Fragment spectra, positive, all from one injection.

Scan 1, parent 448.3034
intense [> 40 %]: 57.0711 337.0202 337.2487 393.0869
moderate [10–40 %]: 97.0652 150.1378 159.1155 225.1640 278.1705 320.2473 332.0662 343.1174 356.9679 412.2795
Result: Precursor loses 2 H2O to 412.2795. Small ions: 97.0652 C6H9O+. No confident formula. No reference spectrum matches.

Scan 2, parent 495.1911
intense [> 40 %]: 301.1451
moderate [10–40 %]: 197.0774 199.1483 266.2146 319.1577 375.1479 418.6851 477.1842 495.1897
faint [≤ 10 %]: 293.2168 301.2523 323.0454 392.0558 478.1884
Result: Precursor loses C6H8O6 to 319.1577. No confident formula. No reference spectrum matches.

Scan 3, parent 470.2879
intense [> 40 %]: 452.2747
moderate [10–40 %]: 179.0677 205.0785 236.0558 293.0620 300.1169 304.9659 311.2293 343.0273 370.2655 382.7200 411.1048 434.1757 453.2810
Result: Precursor loses H2O to 452.2747. No confident formula. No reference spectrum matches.

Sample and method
Source: Homo sapiens
MS platform: 6545 Q-TOF LC/MS
Study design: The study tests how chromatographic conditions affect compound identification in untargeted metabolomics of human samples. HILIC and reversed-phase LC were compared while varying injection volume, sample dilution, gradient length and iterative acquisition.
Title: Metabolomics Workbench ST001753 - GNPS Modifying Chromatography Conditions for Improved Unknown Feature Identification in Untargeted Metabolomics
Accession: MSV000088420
